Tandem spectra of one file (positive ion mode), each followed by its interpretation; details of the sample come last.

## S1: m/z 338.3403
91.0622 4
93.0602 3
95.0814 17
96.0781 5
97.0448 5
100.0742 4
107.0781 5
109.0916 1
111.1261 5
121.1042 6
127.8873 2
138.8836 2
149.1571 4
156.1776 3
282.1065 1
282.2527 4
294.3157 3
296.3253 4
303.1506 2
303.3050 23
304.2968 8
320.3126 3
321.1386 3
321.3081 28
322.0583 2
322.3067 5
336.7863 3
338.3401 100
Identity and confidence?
Tentative composition C22H44NO+. A better scan would help confirm this. RT = 2061 s

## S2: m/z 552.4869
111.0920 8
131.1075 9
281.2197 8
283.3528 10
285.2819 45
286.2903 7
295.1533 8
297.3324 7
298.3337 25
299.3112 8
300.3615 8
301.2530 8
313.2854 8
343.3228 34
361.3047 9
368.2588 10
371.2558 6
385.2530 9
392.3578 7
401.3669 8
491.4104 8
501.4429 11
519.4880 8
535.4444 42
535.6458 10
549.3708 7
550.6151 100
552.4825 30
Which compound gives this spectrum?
Fragments with one fitting formula: 131.1075 C7H15O2+, 111.0920 C6H11N2+. RT = 2083 s

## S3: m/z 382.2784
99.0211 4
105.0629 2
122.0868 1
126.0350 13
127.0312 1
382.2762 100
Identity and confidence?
Tentative composition C22H40NO2S+. A better scan would help confirm this. RT = 2095 s

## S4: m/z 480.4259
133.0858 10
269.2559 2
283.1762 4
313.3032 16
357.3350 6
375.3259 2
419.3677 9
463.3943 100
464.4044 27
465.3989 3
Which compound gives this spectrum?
The ion is C26H58NO6+. A better scan would help confirm this. RT = 1991 s

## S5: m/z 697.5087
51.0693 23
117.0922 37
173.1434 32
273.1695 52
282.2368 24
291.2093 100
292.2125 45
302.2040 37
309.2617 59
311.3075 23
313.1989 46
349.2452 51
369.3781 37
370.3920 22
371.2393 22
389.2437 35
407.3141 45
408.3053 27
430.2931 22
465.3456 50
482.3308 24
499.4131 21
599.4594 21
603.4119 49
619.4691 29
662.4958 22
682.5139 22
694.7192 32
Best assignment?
Tentative composition C42H70N2O4P+. Another ion of the same compound would help confirm this. RT = 2042 s

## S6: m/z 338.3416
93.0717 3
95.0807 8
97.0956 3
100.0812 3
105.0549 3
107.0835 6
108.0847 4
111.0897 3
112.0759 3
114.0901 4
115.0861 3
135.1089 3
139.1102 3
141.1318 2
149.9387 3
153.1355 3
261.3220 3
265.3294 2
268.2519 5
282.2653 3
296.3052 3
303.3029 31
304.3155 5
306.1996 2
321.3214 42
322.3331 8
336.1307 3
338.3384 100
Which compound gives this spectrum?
Fragments with one fitting formula: 115.0861 C5H11N2O+, 105.0549 C4H9O3+. RT = 2056 s

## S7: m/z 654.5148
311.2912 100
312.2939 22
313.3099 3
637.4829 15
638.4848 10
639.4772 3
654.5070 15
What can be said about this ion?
Tentative composition C34H72NO10+. A better scan would help confirm this. Some main peaks are unassigned, so the spectrum may be mixed. RT = 2003 s

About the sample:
Organism or sample type: Niallia circulans
Acquired on: micrOTOF-Q II
Preparation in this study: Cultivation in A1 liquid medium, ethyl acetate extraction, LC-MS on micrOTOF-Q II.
Medium: A1 liquid medium
Extract: ethyl acetate
Material: culture extract
Project: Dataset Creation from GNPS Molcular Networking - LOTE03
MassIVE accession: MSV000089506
